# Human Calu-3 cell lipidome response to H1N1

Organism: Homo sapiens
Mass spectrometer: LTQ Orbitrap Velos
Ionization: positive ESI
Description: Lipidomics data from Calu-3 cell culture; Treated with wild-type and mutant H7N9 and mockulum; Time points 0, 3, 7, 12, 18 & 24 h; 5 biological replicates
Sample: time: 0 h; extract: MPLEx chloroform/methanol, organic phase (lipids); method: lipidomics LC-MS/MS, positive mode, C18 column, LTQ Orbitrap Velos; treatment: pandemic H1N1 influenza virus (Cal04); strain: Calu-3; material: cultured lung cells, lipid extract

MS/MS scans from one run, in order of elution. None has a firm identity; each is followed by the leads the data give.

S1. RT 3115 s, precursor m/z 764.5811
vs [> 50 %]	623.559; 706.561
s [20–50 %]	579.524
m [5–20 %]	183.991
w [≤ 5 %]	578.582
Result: Tentative composition C41H83NO9P+. Class: Glycerophospholipids. (p = 0.71).
Peak formulas, by exact mass: 623.559 = C39H75O5+ loss of C2H8NO4P

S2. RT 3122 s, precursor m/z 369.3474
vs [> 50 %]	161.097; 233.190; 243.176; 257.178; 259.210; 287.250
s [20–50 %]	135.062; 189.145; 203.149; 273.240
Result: Formula: undetermined. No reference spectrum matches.

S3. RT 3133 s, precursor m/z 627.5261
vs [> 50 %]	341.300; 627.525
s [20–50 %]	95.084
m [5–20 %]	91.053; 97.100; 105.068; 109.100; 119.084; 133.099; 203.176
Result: Tentative composition C41H69O4+. What was isolated is the M+2 isotope of that ion.

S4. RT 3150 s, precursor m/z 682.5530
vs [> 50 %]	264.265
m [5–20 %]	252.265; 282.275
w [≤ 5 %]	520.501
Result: Likely inorganic or metal-containing ion. This scan alone may not settle the call. (p = 0.78)

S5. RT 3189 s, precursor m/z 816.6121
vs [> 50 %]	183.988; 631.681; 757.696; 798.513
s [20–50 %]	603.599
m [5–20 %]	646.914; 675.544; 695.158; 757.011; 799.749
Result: Tentative composition C45H87NO9P+. This scan alone may not settle the call.

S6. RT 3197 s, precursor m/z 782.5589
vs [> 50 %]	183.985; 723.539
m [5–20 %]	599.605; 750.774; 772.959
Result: Tentative composition C42H80NNaO8P+. What was isolated is the M+2 isotope of that ion.

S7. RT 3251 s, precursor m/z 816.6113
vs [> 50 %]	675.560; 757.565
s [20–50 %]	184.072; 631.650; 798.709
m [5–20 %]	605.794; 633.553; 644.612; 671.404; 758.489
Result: Tentative composition C45H87NO9P+.

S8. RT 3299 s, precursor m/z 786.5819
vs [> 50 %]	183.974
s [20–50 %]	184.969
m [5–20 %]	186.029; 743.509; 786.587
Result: Tentative composition C44H83NO8P+. What was isolated is the M+2 isotope of that ion.

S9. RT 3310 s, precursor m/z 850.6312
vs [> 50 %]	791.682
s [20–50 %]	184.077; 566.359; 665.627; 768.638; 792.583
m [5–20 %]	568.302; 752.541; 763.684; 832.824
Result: Tentative composition C49H89NO8P+.

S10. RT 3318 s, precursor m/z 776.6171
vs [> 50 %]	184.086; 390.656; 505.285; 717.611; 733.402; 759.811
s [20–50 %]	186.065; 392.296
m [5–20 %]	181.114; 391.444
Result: Tentative composition C43H87NO8P+. This scan alone may not settle the call.

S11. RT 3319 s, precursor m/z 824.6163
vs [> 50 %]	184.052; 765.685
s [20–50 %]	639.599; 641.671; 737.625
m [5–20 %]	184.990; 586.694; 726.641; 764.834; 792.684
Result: Tentative composition C47H87NO8P+.

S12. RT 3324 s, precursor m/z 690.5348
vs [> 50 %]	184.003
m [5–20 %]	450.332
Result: Formula candidates: C38H78NO5P2+ (93% of fragment height). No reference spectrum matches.

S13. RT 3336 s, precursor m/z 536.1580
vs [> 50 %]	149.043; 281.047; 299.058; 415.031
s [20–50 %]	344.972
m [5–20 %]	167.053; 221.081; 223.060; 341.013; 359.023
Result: Likely siloxane background ion. (p = 0.95)

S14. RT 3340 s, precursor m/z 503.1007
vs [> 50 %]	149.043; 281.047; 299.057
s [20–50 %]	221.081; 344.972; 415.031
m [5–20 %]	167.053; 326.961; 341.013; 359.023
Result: Likely siloxane background ion. (p = 0.95)

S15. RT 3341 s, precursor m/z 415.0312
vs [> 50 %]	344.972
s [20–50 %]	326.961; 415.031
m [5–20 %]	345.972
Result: Likely inorganic or metal-containing ion. (p = 0.80)

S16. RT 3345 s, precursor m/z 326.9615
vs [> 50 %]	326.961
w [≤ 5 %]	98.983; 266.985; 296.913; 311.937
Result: Likely inorganic or metal-containing ion. (p = 0.80)

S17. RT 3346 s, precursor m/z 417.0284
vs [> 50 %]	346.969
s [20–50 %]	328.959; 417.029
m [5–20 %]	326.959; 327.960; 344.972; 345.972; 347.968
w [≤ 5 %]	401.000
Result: Formula candidates: C12H15N2NaO11P+ (63% of fragment height). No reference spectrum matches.

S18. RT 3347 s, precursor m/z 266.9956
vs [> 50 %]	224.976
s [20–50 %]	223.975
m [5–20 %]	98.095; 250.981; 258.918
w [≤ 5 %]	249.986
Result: Likely inorganic or metal-containing ion. (p = 0.80)

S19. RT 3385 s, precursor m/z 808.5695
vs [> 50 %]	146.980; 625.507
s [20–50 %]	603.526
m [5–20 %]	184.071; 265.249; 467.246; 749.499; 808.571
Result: Tentative composition C42H83NO11P+. This spectrum alone may not be enough to confirm it. (p = 0.57).
Chance of each structure for C42H82NO11P [M+H]+: CCCCCCCCCCCCCCCC(=O)OCC(COP(=O)([O-])OCC[N+](C)(C)C)OC(=O)CCCCCCCC1OOC(CCCCCCCC)O1: 0.18; other: 0.82
Peak formulas, by exact mass: 146.980 = C3HNO6+•; 749.499 = C39H74O11P+ loss of C3H9N; 808.571 = C42H83NO11P+ precursor

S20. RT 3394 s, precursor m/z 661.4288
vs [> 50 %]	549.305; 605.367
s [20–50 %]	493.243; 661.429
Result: Neutral losses: C4H8 to 605.367. Formula candidates: C36H62NaO9+ (84% of fragment height); C38H61O9+ (89% of fragment height). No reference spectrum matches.

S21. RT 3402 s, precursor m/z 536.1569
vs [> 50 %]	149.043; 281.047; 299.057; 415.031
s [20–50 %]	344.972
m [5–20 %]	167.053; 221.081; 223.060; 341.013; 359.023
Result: Likely siloxane background ion. (p = 0.95)

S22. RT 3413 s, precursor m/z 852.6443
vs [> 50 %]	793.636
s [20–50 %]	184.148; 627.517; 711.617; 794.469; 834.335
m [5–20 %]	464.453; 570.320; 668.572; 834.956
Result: Likely formula C49H90NO8P ([M+H]+, ion C49H91NO8P+). This scan alone may not settle the call. (p = 0.74).
Peak formulas, by exact mass: 570.320 = C29H49NO8P+; 668.572 = C40H79NO4P+ loss of C9H12O4; 793.636 = C47H88NO6P+•

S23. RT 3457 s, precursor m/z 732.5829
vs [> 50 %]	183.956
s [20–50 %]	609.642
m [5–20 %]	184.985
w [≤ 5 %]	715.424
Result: Formula candidates: C41H84NO5P2+ (59% of fragment height). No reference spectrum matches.

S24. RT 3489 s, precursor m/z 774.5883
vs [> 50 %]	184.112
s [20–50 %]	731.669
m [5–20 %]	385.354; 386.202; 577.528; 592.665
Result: Tentative composition C46H80NO8+.
Peak formulas, by exact mass: 184.112 = C13H14N+

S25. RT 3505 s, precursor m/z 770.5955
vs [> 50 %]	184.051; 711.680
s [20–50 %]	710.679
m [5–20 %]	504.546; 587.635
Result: Tentative composition C42H84NNaO7P+. What was isolated is the M+2 isotope of that ion.

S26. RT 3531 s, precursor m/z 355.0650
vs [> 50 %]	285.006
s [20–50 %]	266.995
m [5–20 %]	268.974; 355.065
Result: Likely siloxane background ion. (p = 0.95)

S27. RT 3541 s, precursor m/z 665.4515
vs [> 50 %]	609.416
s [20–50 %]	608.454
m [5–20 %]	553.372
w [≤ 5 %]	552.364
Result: Tentative composition C42H64O4P+. What was isolated is the M+2 isotope of that ion.

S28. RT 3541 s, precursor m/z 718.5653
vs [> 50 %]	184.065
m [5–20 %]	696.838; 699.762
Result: Tentative composition C40H79NO7P+. What was isolated is the M+2 isotope of that ion. (p = 0.80)

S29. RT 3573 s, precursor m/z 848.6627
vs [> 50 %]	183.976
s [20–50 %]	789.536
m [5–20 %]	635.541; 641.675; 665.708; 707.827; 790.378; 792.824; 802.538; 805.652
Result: Tentative composition C48H91NNaO9+. This scan alone may not settle the call. Much of the strong signal is not assigned to this ion.

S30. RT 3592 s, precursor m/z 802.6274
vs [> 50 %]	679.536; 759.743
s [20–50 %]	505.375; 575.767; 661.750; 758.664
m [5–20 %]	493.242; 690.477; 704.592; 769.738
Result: Tentative composition C45H89NO8P+. This scan alone may not settle the call. Much of the strong signal is not assigned to this ion.

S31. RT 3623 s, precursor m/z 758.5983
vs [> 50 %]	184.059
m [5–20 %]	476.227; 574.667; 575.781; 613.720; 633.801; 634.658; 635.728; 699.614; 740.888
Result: Tentative composition C43H83NO7P+. What was isolated is the M+2 isotope of that ion.

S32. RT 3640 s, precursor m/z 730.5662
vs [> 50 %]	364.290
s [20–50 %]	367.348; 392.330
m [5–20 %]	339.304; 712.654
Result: Formula candidates: C41H82NO5P2+ (79% of fragment height). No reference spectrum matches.

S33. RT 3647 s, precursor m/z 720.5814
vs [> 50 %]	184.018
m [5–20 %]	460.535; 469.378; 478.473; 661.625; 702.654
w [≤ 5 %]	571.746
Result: Tentative composition C40H81NO7P+. What was isolated is the M+2 isotope of that ion.

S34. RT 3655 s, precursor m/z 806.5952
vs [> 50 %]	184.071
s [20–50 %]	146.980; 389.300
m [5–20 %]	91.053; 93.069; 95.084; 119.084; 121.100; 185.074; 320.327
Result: Tentative composition C47H83NO7P+. What was isolated is the M+2 isotope of that ion.
